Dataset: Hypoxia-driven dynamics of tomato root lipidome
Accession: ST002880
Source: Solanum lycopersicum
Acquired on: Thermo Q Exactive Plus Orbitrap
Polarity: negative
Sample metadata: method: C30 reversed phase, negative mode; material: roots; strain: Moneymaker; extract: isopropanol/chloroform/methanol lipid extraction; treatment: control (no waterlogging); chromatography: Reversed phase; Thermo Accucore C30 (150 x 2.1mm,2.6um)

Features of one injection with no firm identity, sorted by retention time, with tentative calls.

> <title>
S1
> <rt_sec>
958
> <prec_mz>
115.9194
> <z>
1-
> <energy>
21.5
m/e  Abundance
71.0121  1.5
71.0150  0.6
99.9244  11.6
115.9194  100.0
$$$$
Reads as inorganic or metal-containing ion. This scan alone may not settle the call. (p = 0.78)

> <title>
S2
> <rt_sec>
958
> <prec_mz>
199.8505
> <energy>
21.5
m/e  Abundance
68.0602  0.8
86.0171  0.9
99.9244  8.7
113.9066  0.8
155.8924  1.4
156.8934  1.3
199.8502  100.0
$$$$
Reads as inorganic or metal-containing ion. (p = 0.80)

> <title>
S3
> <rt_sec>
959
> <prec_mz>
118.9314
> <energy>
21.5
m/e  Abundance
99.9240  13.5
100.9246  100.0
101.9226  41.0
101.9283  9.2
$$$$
Reads as inorganic or metal-containing ion. (p = 0.80) The spectrum may be mixed.

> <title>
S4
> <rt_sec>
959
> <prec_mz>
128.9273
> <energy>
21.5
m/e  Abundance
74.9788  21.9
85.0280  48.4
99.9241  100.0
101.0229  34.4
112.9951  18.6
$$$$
Reads as inorganic or metal-containing ion. This scan alone may not settle the call. (p = 0.78) The spectrum may be mixed.

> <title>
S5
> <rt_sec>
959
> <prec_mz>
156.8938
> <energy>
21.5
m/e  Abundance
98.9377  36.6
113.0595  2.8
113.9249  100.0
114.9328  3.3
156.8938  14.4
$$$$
Reads as inorganic or metal-containing ion. (p = 0.80) The spectrum may be mixed.

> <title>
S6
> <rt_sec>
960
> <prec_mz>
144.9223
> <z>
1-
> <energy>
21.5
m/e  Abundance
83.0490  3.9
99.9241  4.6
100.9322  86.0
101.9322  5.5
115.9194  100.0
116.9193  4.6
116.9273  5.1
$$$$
Reads as inorganic or metal-containing ion. (p = 0.80)

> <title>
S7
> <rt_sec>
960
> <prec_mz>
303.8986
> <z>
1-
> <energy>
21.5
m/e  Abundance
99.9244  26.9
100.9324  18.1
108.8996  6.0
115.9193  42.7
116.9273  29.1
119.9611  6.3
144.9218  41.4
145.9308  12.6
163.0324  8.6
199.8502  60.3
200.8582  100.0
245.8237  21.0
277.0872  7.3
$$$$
Reads as inorganic or metal-containing ion. (p = 0.80)

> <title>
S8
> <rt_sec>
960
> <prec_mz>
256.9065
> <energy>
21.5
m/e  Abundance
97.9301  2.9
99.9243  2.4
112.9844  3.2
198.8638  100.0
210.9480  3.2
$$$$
Reads as inorganic or metal-containing ion. This scan alone may not settle the call. (p = 0.78)

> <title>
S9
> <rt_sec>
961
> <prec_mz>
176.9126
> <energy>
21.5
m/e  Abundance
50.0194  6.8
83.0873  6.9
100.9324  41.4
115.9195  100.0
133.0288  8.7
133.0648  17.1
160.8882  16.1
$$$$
Reads as inorganic or metal-containing ion. (p = 0.80)

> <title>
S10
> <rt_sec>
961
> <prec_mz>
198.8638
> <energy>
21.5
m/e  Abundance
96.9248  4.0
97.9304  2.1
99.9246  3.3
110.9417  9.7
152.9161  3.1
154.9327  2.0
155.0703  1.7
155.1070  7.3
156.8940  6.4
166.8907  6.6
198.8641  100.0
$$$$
Reads as inorganic or metal-containing ion. (p = 0.80) The spectrum may be mixed.

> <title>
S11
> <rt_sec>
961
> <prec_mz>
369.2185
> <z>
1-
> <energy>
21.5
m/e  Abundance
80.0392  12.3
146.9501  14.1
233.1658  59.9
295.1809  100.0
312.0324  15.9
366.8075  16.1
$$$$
Tentative composition C22H29N2O3-. (p = 0.58)

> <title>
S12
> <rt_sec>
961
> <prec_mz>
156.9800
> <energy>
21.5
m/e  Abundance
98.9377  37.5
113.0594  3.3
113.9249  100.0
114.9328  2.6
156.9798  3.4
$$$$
Reads as inorganic or metal-containing ion. (p = 0.80)

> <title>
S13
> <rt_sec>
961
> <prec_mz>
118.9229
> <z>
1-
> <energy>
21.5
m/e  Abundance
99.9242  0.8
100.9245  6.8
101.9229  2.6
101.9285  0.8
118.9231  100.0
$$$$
Reads as inorganic or metal-containing ion. (p = 0.80)

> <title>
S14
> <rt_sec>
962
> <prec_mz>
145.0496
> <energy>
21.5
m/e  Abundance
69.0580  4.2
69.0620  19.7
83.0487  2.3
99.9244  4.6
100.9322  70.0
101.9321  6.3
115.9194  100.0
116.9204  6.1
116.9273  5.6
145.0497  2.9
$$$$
Reads as inorganic or metal-containing ion. (p = 0.80) The spectrum may be mixed.

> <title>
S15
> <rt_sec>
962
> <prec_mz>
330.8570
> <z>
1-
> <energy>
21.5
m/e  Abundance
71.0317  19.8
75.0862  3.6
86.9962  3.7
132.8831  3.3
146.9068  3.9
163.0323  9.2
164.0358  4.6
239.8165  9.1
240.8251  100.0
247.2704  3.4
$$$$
Reads as inorganic or metal-containing ion. This scan alone may not settle the call. (p = 0.78)

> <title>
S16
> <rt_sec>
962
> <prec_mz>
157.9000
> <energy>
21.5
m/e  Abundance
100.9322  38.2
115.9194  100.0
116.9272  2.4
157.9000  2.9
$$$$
Reads as inorganic or metal-containing ion. (p = 0.80)

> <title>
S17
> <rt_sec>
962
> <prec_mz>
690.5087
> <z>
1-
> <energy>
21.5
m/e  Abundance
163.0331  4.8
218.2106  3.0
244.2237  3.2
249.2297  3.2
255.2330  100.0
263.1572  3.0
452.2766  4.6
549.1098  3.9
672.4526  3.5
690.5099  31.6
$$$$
Likely the lipid PE 32:0 (C37H74NO8P, [M-H]-). (p = 0.79)

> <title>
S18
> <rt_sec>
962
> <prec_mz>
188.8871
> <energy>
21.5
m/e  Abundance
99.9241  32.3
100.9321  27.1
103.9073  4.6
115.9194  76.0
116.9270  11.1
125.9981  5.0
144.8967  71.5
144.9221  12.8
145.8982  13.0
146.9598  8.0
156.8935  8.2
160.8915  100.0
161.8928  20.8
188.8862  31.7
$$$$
Reads as inorganic or metal-containing ion. (p = 0.80)

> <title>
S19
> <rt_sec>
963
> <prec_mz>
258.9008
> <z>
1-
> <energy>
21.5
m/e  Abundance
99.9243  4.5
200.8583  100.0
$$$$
Reads as inorganic or metal-containing ion. This scan alone may not settle the call. (p = 0.78)

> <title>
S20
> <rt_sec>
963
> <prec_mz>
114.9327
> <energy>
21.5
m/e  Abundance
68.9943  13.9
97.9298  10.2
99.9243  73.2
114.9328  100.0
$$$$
Reads as inorganic or metal-containing ion. This scan alone may not settle the call. (p = 0.78)

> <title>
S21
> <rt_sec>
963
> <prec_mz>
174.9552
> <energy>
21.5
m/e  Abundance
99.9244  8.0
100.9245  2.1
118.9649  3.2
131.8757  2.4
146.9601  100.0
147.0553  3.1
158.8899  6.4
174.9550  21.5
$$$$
Reads as inorganic or metal-containing ion. (p = 0.80)

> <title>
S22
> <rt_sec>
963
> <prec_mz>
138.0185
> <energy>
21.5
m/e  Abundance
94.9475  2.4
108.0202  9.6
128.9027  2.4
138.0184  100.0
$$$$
Reads as inorganic or metal-containing ion. This scan alone may not settle the call. (p = 0.78)

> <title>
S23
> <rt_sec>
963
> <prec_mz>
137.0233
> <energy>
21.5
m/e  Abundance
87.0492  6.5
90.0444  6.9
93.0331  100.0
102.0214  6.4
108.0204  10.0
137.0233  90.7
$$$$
Reads as inorganic or metal-containing ion. This scan alone may not settle the call. (p = 0.78) The spectrum may be mixed.

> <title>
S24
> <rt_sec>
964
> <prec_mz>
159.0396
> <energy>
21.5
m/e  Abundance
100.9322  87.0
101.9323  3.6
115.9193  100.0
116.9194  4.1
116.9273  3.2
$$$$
Reads as inorganic or metal-containing ion. (p = 0.80) The spectrum may be mixed.

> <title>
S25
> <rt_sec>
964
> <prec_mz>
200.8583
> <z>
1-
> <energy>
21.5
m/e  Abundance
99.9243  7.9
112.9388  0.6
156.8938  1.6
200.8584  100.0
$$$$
Reads as inorganic or metal-containing ion. This scan alone may not settle the call. (p = 0.78)
